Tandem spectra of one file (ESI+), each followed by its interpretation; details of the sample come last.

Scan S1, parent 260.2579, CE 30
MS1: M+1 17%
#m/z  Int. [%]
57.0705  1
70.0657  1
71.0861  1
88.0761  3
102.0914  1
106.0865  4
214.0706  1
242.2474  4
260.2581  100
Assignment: The ion is C15H34NO2+. Retention 711 s.
Assigned peaks: 260.2581 = C15H34NO2+ (precursor); 71.0861 = C5H11+ (C10H23NO2 lost); 57.0705 = C4H9+

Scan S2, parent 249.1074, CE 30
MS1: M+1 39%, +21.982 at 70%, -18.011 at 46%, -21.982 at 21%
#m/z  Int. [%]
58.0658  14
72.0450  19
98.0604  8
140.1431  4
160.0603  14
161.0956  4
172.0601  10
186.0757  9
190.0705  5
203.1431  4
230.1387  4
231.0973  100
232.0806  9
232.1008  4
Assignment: Mass differences fit H2O to 231.0973. Low-mass fragments fit 98.0604 C5H8NO+, 72.0450 C3H6NO+. Retention 709 s.

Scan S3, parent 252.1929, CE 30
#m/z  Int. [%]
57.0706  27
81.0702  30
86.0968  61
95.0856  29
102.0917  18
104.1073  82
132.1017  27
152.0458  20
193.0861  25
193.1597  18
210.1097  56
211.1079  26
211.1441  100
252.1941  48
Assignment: Likely formula C13H27NO2 ([M+Na]+, ion C13H27NNaO2+). This ion alone may not settle the call. The spectrum may be mixed. Retention 720 s.
Assigned peaks: 252.1941 = C13H27NNaO2+ (precursor); 193.1597 = C13H21O+ (H6NNaO lost); 132.1017 = C6H14NO2+ (C7H13Na lost); 104.1073 = C5H14NO+ (C8H13NaO lost); 102.0917 = C5H12NO+ (C8H15NaO lost); 95.0856 = C7H11+ (C6H16NNaO2 lost); 86.0968 = C5H12N+ (C8H15NaO2 lost); 81.0702 = C6H9+ (C7H18NNaO2 lost); 57.0706 = C4H9+ (C9H18NNaO2 lost)

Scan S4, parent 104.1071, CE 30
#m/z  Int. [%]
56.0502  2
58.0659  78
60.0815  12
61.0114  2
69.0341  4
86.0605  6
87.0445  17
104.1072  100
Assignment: Likely Choline, C[N+](C)(C)CCO (C5H14NO, [M]+). Class: Organonitrogen compounds. This scan alone may not settle the call. The spectrum may be mixed. Retention 721 s.
Ranked candidates for C5H14NO [M]+: Choline, C[N+](C)(C)CCO: 85%; something else: 15%
Assigned peaks: 104.1072 = C5H14NO+ (precursor); 60.0815 = C3H10N+ protonated trimethylamine; 58.0659 = C3H8N+ dimethyliminium

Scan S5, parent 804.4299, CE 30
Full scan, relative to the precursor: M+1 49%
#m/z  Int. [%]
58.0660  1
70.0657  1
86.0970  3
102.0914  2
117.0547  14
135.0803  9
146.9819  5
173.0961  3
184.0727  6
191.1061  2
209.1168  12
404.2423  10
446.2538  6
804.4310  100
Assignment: Low-mass fragments fit 135.0803 C9H11O+, 117.0547 C5H9O3+, 102.0914 C5H12NO+, 86.0970 C5H12N+, 70.0657 C4H8N+. Retention 721 s.

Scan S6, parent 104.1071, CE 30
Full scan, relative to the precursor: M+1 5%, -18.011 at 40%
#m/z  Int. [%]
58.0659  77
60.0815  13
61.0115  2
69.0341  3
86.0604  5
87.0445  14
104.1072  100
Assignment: Choline, C[N+](C)(C)CCO; C5H14NO, [M]+. No standard was run. This scan alone may not settle the call. Retention 696 s.
Ranked candidates for C5H14NO [M]+: Choline, C[N+](C)(C)CCO: 91%; something else: 9%
Assigned peaks: 104.1072 = C5H14NO+ (precursor); 60.0815 = C3H10N+ protonated trimethylamine; 58.0659 = C3H8N+ dimethyliminium

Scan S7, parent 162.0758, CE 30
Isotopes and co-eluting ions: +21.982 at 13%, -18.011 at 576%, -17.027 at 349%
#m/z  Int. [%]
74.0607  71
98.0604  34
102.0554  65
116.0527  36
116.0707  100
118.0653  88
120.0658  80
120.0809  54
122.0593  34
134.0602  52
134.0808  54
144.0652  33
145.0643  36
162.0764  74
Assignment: Likely formula C6H11NO4 ([M+H]+, ion C6H12NO4+). Retention 707 s.

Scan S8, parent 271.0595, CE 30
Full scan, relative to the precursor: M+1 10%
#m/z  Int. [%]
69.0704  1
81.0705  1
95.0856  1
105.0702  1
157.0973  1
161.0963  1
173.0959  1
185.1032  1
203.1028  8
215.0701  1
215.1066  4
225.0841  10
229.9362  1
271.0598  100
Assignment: Low-mass fragments fit 105.0702 C8H9+, 81.0705 C6H9+, 69.0704 C5H9+. Retention 697 s.

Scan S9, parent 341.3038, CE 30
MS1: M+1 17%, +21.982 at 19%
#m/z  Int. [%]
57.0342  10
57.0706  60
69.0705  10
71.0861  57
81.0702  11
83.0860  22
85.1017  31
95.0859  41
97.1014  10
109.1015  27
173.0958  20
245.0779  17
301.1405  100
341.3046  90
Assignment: Best ion formula, uncertain: C21H41O3+. Possibly formed in the source. Retention 713 s.
Assigned peaks: 341.3046 = C21H41O3+ (precursor); 109.1015 = C8H13+; 97.1014 = C7H13+; 95.0859 = C7H11+; 85.1017 = C6H13+; 83.0860 = C6H11+; 81.0702 = C6H9+; 71.0861 = C5H11+; 69.0705 = C5H9+; 57.0706 = C4H9+; 57.0342 = C3H5O+

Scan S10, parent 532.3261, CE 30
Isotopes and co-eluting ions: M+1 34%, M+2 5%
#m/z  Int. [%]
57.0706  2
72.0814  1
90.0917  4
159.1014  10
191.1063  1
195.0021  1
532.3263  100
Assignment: Low-mass fragments fit 90.0917 C4H12NO+, 72.0814 C4H10N+. Retention 716 s.

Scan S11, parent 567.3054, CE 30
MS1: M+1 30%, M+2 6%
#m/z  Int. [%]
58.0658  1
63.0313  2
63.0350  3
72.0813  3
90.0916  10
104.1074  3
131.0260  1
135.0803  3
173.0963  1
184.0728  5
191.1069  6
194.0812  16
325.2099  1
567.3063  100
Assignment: Low-mass fragments fit 135.0803 C9H11O+, 104.1074 C5H14NO+, 90.0916 C4H12NO+, 72.0813 C4H10N+, 58.0658 C3H8N+. Retention 699 s.

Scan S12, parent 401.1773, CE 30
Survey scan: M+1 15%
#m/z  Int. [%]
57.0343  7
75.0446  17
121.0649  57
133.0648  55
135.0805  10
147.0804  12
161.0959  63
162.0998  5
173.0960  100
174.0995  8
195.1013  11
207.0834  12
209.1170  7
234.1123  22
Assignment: Low-mass fragments fit 147.0804 C10H11O+, 135.0805 C9H11O+, 121.0649 C8H9O+, 75.0446 C3H7O2+. Retention 698 s.

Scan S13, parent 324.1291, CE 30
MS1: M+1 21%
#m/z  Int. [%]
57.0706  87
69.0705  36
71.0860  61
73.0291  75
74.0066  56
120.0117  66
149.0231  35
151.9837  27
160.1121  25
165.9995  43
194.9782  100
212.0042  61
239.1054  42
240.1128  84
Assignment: Low-mass fragments fit 73.0291 C3H5O2+, 71.0860 C5H11+, 69.0705 C5H9+. Retention 704 s.

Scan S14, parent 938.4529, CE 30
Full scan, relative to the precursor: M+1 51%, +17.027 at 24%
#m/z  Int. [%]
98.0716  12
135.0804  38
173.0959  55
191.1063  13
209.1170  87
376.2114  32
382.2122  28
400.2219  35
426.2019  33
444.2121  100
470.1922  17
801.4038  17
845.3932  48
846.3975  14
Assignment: Low-mass fragments fit 135.0804 C9H11O+, 98.0716 C4H8N3+. Retention 724 s.

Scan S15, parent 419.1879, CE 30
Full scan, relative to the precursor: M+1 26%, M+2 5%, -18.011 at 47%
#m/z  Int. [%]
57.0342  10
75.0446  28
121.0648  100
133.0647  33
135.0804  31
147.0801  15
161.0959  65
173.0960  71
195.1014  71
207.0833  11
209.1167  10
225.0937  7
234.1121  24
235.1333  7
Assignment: Low-mass fragments fit 135.0804 C9H11O+, 133.0647 C9H9O+, 121.0648 C8H9O+, 75.0446 C3H7O2+. Retention 698 s.

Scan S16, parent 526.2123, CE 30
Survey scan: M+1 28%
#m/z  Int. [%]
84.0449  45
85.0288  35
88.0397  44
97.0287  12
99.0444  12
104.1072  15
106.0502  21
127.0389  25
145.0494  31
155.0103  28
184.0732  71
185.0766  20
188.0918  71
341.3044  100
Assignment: Low-mass fragments fit 127.0389 C6H7O3+, 106.0502 C3H8NO3+, 104.1072 C5H14NO+, 99.0444 C5H7O2+, 97.0287 C5H5O2+, 88.0397 C3H6NO2+, 85.0288 C4H5O2+, 84.0449 C4H6NO+. Retention 716 s.

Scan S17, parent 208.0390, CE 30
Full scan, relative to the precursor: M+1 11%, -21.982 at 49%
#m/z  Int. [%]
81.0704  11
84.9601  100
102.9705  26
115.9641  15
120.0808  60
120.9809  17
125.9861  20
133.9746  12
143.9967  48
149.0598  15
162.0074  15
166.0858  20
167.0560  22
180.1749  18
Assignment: Likely calcium adduct ion: CaC7H10N3O2+. Retention 703 s.

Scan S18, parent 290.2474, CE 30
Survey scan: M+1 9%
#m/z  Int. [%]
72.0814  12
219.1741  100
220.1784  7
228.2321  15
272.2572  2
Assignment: Likely formula C19H31NO ([M+H]+, ion C19H32NO+). Retention 712 s.
Ranked candidates for C19H31NO [M+H]+: 2,6-ditert-butyl-4-(pyrrolidin-1-ylmethyl)phenol, CC(C)(C)c1cc(CN2CCCC2)cc(C(C)(C)C)c1O: 22%; something else: 78%
Assigned peaks: 219.1741 = C15H23O+ (C4H9N lost); 72.0814 = C4H10N+

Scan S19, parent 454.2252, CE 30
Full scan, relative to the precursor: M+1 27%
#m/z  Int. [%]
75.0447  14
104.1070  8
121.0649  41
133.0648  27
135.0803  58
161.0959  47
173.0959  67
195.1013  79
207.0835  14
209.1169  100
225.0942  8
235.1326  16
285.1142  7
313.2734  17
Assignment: Low-mass fragments fit 161.0959 C11H13O+, 135.0803 C9H11O+, 121.0649 C8H9O+, 104.1070 C5H14NO+, 75.0447 C3H7O2+. Retention 698 s.

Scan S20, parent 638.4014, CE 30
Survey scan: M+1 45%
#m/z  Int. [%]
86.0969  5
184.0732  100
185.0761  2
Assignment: Tentatively the lipid PC 23:1;O2 (C31H60NO10P, [M+H]+). Retention 715 s.
Assigned peaks: 184.0732 = C5H15NO4P+; 86.0969 = C5H12N+

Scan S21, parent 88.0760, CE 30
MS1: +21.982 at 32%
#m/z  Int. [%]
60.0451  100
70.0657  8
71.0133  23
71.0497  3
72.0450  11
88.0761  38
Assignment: Likely formula C4H9NO ([M+H]+, ion C4H10NO+). Retention 691 s.
Ranked candidates for C4H9NO [M+H]+: N-ethylacetamide, CCNC(C)=O: 37%; Butyramide, CCCC(N)=O: 8%; something else: 55%
Assigned peaks: 88.0761 = C4H10NO+ (precursor); 72.0450 = C3H6NO+ (CH4 lost); 70.0657 = C4H8N+ (H2O lost); 60.0451 = C2H6NO+ (C2H4 lost)

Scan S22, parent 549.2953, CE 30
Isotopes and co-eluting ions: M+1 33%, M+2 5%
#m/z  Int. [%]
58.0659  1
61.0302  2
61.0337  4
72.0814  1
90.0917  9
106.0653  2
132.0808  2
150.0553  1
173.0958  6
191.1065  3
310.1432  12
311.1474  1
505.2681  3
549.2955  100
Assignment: Low-mass fragments fit 132.0808 C9H10N+, 106.0653 C7H8N+, 90.0917 C4H12NO+, 72.0814 C4H10N+. Retention 724 s.

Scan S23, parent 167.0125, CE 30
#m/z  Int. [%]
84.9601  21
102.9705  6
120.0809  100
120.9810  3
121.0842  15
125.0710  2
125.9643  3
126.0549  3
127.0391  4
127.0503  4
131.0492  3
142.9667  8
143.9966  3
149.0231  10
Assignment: No confident match or formula. The spectrum may be mixed. Retention 723 s.

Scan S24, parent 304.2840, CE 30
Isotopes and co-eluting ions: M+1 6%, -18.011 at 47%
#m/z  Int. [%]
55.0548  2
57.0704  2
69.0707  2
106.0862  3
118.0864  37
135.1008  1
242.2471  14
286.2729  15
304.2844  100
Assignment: Likely formula C17H37NO3 ([M+H]+, ion C17H38NO3+). Retention 719 s.
Ranked candidates for C17H37NO3 [M+H]+: CCCCCCCCCCC(O)CCN(CCO)CCO (in silico): 15%; CCCCCCCCCCCC(O)CN(CCO)CCO (in silico): 7%; something else: 78%
Assigned peaks: 304.2844 = C17H38NO3+ (precursor); 118.0864 = C5H12NO2+ (C12H26O lost); 106.0862 = C4H12NO2+ (C13H26O lost); 69.0707 = C5H9+; 57.0704 = C4H9+; 55.0548 = C4H7+

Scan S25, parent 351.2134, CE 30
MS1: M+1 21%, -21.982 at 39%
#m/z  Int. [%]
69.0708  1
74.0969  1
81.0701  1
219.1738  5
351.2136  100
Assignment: The ion is C18H32NaO5+. This ion alone may not settle the call. Retention 722 s.

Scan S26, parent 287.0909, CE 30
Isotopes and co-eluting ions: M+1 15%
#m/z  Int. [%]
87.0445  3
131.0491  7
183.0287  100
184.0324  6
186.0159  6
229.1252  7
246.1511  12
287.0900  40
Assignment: Likely formula C16H14O5 ([M+H]+, ion C16H15O5+). This scan alone may not settle the call. Retention 712 s.
Assigned peaks: 287.0900 = C16H15O5+ (precursor); 183.0287 = C8H7O5+ (C8H8 lost); 131.0491 = C9H7O+ (C7H8O4 lost)

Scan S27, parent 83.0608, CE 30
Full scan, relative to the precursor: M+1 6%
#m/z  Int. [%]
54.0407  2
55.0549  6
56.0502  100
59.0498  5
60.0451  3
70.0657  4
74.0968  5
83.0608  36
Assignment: Mass differences fit HCN to 56.0502. Retention 699 s.

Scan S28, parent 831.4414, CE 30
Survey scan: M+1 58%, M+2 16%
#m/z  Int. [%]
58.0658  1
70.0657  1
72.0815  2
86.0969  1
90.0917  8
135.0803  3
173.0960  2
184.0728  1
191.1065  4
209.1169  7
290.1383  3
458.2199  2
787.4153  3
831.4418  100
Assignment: Low-mass fragments fit 173.0960 C12H13O+, 135.0803 C9H11O+, 90.0917 C4H12NO+, 86.0969 C5H12N+, 72.0815 C4H10N+, 70.0657 C4H8N+. Retention 704 s.

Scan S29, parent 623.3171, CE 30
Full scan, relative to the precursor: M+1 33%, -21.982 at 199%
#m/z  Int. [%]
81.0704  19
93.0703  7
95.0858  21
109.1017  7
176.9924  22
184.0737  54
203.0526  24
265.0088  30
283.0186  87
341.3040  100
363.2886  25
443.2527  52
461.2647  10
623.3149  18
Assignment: Low-mass fragments fit 109.1017 C8H13+, 95.0858 C7H11+, 93.0703 C7H9+, 81.0704 C6H9+. Retention 699 s.

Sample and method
Organism or sample type: Mus musculus
Mass spectrometer: Thermo Q Exactive Orbitrap
Study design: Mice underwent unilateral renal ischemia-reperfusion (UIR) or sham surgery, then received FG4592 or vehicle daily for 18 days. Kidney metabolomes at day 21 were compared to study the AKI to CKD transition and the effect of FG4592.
Sample: method: positive mode; time: day 21 after surgery; treatment: unilateral ischemia-reperfusion (UIR); strain: C57BL/6; material: kidney
Title: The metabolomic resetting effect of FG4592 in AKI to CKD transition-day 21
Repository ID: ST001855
